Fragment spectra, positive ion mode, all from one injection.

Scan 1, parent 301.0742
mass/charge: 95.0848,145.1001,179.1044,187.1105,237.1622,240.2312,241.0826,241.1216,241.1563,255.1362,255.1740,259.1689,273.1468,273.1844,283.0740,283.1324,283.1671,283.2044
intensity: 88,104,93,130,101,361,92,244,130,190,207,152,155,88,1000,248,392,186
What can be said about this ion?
By mass alone: 145.1001 C11H13+, 95.0848 C7H11+. No formula scored well. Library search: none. Retention 442 s.

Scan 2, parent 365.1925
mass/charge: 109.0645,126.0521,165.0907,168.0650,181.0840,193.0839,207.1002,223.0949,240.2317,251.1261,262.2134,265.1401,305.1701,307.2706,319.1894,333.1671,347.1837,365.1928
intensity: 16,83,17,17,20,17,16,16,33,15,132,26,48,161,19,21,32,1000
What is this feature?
Ion formula probably C18H30NaO6+. Retention 448 s.

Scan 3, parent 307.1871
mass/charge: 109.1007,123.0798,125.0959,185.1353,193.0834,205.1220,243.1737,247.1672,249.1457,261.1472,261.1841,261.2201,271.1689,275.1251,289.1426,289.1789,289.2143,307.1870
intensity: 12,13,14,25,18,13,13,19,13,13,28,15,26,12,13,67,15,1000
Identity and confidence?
Neutral losses: C2H4O2 to 247.1672. By mass alone: 125.0959 C8H13O+, 123.0798 C8H11O+, 109.1007 C8H13+. No formula scored well. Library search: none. Retention 449 s.

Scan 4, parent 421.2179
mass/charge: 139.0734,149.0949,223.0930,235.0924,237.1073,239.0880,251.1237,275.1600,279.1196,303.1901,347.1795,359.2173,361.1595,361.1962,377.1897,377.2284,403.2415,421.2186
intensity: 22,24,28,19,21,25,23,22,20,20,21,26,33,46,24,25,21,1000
assignment: -,C10H13O+,C10H16NaO4+ (loss of C11H18O3),C11H16NaO4+ (loss of C10H18O3),-,C10H16NaO5+ (loss of C11H18O2),C12H20NaO4+ (loss of C9H14O3),C15H24NaO3+ (loss of C6H10O4),C13H20NaO5+ (loss of C8H14O2),-,-,C20H32NaO4+ (loss of CH2O3),C18H26NaO6+ (loss of C3H8O),C19H30NaO5+ (loss of C2H4O2),-,C20H34NaO5+ (loss of CO2),-,C21H34NaO7+ precursor
What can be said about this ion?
Ion formula probably C21H34NaO7+. Confidence 0.61. Retention 450 s.

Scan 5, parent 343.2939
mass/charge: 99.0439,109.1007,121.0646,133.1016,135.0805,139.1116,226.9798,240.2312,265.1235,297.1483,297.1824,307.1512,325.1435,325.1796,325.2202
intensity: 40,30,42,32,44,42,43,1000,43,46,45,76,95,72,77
assignment: -,-,C8H9O+,-,C9H11O+,C9H15O+,-,C15H30NO+ (loss of C4H9NO2),-,-,-,-,-,-,-
What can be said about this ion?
Ion formula probably C19H39N2O3+. Likely class: Carboxylic acids and derivatives. Confidence 0.89. Retention 451 s.

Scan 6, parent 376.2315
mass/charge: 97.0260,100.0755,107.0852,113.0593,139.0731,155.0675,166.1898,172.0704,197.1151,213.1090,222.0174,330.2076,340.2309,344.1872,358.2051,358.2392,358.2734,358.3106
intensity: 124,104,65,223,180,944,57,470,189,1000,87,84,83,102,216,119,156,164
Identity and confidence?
By mass alone: 113.0593 C6H9O2+, 107.0852 C8H11+, 100.0755 C5H10NO+. No formula scored well. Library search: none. Retention 457 s.

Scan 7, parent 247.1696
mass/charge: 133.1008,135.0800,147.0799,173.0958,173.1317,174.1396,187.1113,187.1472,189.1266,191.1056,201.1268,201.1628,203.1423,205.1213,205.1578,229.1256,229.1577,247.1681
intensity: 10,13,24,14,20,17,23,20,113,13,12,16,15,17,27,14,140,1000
assignment: C10H13+ (loss of C6H10O2),C9H11O+ (loss of C7H12O),C10H11O+ (loss of C6H12O),C12H13O+ (loss of C4H10O),C13H17+ (loss of C3H6O2),C13H18+•,C13H15O+ (loss of C3H8O),C14H19+ (loss of C2H4O2),C13H17O+ (loss of C3H6O),C12H15O2+ (loss of C4H8),C14H17O+ (loss of C2H6O),C15H21+ (loss of CH2O2),C14H19O+ (loss of C2H4O),C13H17O2+ (loss of C3H6),C14H21O+ (loss of C2H2O),-,C16H21O+ (loss of H2O),C16H23O2+ precursor
What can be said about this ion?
Likely formula C16H22O2 ([M+H]+, ion C16H23O2+). Confidence 0.73. Retention 464 s.
Possible structures for C16H22O2 [M+H]+ (probability): CC(=O)C=C(C)C=CC1C(C)=CC(=O)CC1(C)C: 0.06 | 10-butyl-2-methyltricyclo[6.3.0.01,5]undec-10-ene-3,7-dione, CCCCC1=CC23C(CC(=O)C2C)CC(=O)C3C1: 0.05 | other: 0.89

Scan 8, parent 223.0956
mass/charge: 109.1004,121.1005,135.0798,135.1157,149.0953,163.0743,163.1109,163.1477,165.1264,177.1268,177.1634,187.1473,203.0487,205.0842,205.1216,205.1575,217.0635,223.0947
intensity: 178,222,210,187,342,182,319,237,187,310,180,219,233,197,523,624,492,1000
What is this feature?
Likely formula C12H14O4 ([M+H]+, ion C12H15O4+). Retention 466 s.

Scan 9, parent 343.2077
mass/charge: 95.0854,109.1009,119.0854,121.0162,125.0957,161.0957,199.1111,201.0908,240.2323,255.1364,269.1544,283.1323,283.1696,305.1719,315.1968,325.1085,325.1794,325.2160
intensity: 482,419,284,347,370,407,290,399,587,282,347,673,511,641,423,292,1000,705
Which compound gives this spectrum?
By mass alone: 125.0957 C8H13O+, 119.0854 C9H11+, 109.1009 C8H13+, 95.0854 C7H11+. No formula scored well. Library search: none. Retention 466 s.

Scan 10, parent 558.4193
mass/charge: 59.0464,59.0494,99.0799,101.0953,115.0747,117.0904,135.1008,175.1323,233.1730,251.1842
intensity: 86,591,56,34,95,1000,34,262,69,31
assignment: -,C3H7O+,C6H11O+,-,C6H11O2+,C6H13O2+,-,C9H19O3+,C12H25O4+,-
What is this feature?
Tentatively PPG (9), CC(O)COC(C)COC(C)COC(C)COC(C)COC(C)COC(C)COC(C)COC(C)CO (C27H56O10, [M+NH4]+). Likely class: Organooxygen compounds. Confidence 0.69. Retention 468 s.
Possible structures for C27H56O10 [M+NH4]+ (probability): PPG (9), CC(O)COC(C)COC(C)COC(C)COC(C)COC(C)COC(C)COC(C)COC(C)CO: 0.69 | other: 0.31

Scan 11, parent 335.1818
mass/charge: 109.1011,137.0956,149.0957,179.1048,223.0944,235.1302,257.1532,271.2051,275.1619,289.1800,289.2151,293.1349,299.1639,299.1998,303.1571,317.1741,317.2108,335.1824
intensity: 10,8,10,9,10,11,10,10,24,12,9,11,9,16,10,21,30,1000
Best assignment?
Composition C17H28NaO5+; not identified further. This scan alone may not settle the call. Retention 471 s.

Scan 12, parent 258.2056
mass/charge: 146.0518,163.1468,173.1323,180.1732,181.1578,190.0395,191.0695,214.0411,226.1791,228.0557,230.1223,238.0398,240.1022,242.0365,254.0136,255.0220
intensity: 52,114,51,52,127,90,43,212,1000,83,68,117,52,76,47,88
assignment: -,C12H19+ (loss of C2H9NO3),C13H17+ (loss of CH11NO3),C12H22N+ (loss of C2H6O3),C12H21O+ (loss of C2H7NO2),-,-,-,C13H24NO2+ (loss of CH4O),-,-,-,-,-,-,-
What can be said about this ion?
Likely formula C14H27NO3 ([M+H]+, ion C14H28NO3+). This scan alone may not settle the call. Confidence 0.88. Retention 478 s.

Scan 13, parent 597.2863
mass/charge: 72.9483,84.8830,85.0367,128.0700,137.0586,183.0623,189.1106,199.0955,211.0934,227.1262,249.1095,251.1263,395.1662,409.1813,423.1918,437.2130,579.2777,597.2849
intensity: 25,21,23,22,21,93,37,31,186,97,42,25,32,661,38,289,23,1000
assignment: -,-,-,-,-,C7H12NaO4+,C9H17O4+,C10H15O4+,C9H16NaO4+,C12H19O4+,C12H18NaO4+,-,C18H28NaO8+,C19H30NaO8+ (loss of C9H16O4),-,C21H34NaO8+ (loss of C7H12O4),-,C28H46NaO12+ precursor
Best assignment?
Ion formula probably C28H46NaO12+. Retention 479 s.

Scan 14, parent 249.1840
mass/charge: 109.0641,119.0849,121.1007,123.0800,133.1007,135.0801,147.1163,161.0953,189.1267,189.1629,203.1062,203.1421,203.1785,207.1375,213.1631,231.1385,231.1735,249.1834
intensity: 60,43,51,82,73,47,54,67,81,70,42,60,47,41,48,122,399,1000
assignment: C7H9O+ (loss of C9H16O),C9H11+ (loss of C7H14O2),C9H13+ (loss of C7H12O2),C8H11O+ (loss of C8H14O),C10H13+ (loss of C6H12O2),C9H11O+ (loss of C7H14O),C11H15+ (loss of C5H10O2),C11H13O+ (loss of C5H12O),C13H17O+ (loss of C3H8O),C14H21+ (loss of C2H4O2),-,C14H19O+ (loss of C2H6O),C15H23+ (loss of CH2O2),C13H19O2+ (loss of C3H6),C16H21+ (loss of 2 H2O),-,C16H23O+ (loss of H2O),C16H25O2+ precursor
Best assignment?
Likely formula C16H24O2 ([M+H]+, ion C16H25O2+). Confidence 0.83. Retention 480 s.
Possible structures for C16H24O2 [M+H]+ (probability): CC1=C2CC3CC(CO)C(C)C2(CC1=O)C3(C)C: 0.07 | CCC12CCC3=C(C)C(=O)CCC3C1CCC2O: 0.03 | C=C1CC2(C)CC3C(C(C)(C)O)CC(C)(C2=O)C13: 0.03 | other: 0.87

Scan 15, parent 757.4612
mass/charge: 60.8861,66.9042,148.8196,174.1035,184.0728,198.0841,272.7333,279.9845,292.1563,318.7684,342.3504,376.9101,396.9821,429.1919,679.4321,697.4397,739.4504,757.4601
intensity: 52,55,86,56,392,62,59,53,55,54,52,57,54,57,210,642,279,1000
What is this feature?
Neutral losses: H2O to 739.4504, C2H4O2 to 697.4397. No formula scored well. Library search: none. Retention 482 s.

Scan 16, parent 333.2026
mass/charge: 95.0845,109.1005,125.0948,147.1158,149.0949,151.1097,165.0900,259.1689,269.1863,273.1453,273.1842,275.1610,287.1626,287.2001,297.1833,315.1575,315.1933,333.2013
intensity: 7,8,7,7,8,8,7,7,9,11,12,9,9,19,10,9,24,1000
assignment: C7H11+,C8H13+,C8H13O+,C11H15+ (loss of C7H15NaO4),C10H13O+ (loss of C8H17NaO3),-,C10H13O2+ (loss of C8H17NaO2),C17H23O2+ (loss of CH7NaO2),C17H26NaO+ (loss of CH2O2 + H2O),C15H22NaO3+ (loss of C3H8O),C18H25O2+ (loss of H5NaO2),C15H24NaO3+ (loss of C3H6O),-,-,-,-,-,C18H30NaO4+ precursor
Best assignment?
Ion formula probably C18H30NaO4+. Confidence 0.60. Retention 483 s.

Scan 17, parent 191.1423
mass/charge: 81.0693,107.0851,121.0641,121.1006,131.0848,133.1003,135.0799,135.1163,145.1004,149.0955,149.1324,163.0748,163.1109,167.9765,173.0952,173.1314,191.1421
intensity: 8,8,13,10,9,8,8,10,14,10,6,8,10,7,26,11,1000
assignment: C6H9+ (loss of C7H10O),C8H11+ (loss of C5H8O),C8H9O+ (loss of C5H10),C9H13+ (loss of C4H6O),C10H11+ (loss of C3H8O),C10H13+ (loss of C3H6O),C9H11O+ (loss of C4H8),C10H15+ (loss of C3H4O),C11H13+ (loss of C2H6O),C10H13O+ (loss of C3H6),C11H17+ (loss of C2H2O),-,C11H15O+ (loss of C2H4),-,-,C13H17+ (loss of H2O),C13H19O+ precursor
Identity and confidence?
Composition C13H19O+; not identified further. Confidence 1.00. Retention 484 s.

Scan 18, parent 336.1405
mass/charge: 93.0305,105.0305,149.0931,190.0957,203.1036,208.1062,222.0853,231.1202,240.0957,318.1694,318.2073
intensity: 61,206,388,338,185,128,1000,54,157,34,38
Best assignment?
Candidate ion formulas, none certain: C15H23NNaO6+ 0.11. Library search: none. Retention 485 s.

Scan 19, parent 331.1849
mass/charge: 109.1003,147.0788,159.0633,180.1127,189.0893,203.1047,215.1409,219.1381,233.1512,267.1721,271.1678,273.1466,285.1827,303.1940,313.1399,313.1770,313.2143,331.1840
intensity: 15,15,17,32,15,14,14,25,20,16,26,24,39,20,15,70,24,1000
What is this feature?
By mass alone: 109.1003 C8H13+. No formula scored well. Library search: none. Retention 486 s.

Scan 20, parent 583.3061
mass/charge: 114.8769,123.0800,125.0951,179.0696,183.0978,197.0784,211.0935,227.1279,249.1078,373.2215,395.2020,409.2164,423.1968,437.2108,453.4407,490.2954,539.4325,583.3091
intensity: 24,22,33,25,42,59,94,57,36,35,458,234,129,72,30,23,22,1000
assignment: -,C8H11O+,C8H13O+,C10H11O3+,C8H16NaO3+,C8H14NaO4+,C9H16NaO4+,-,C12H18NaO4+,C19H33O7+,C19H32NaO7+ (loss of C9H16O4),-,C20H32NaO8+ (loss of C8H16O3),-,-,-,-,C28H48NaO11+ precursor
What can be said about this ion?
Ion formula probably C28H48NaO11+. Retention 487 s.

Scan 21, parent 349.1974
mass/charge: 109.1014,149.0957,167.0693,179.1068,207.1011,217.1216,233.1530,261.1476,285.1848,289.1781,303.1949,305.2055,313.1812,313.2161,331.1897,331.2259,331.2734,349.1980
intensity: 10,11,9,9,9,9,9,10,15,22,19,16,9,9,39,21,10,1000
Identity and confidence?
By mass alone: 149.0957 C10H13O+. No formula scored well. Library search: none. Retention 487 s.

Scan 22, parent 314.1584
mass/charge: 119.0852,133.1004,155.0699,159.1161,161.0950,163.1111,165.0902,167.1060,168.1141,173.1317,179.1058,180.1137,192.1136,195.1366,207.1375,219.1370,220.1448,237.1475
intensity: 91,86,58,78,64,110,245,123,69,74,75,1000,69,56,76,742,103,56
assignment: C9H11+ (loss of C6H13NO6),C10H13+ (loss of C5H11NO6),C8H11O3+ (loss of C7H13NO3),C12H15+ (loss of C3H9NO6),C11H13O+ (loss of C4H11NO5),C11H15O+ (loss of C4H9NO5),C10H13O2+ (loss of C5H11NO4),C10H15O2+ (loss of C5H9NO4),-,C13H17+ (loss of C2H7NO6),C11H15O2+ (loss of C4H9NO4),C11H16O2+•,-,C12H19O2+ (loss of C3H5NO4),C13H19O2+ (loss of C2H5NO4),C14H19O2+ (loss of CH5NO4),C14H20O2+•,C14H21O3+ (loss of CH3NO3)
Best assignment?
Ion formula probably C15H24NO6+. This spectrum alone may not be enough to confirm it. Confidence 0.61. Retention 488 s.

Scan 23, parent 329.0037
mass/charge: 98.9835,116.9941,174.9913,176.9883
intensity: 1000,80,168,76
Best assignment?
Ion formula probably C9H19Cl3O4P+. What was isolated is the M+2 isotope of that ion. Confidence 0.77. Retention 488 s.

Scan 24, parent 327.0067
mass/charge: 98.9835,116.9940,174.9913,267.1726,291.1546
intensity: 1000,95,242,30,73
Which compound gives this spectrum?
Ion formula probably C9H19Cl3O4P+. Likely class: Organic phosphoric acids and derivatives. Confidence 0.88. Retention 490 s.
Possible structures for C9H18Cl3O4P [M+H]+ (probability): Tris(1-chloro-2-propyl)phosphate, CC(CCl)OP(=O)(OC(C)CCl)OC(C)CCl: 0.30 | Tris(2-chloropropyl) phosphate, CC(Cl)COP(=O)(OCC(C)Cl)OCC(C)Cl: 0.04 | other: 0.66

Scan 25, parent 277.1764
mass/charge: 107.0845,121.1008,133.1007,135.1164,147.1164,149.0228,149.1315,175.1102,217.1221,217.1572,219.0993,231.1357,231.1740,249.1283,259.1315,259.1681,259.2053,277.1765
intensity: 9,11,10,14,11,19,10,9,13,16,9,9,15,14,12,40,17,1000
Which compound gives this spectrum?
Composition C15H26NaO3+; not identified further. Another ion of the same compound would help confirm this. Retention 491 s.

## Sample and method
Source given for the study: environmental samples
MS platform: LTQ Orbitrap Elite
Study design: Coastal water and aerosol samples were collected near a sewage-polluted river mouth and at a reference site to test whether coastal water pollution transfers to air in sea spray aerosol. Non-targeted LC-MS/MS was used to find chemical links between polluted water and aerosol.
Material: sea spray aerosol on filter
Study: IB2020 Ocean-Air transport Non-targted MS/MS pos/neg mode (Full Dataset)
Tags: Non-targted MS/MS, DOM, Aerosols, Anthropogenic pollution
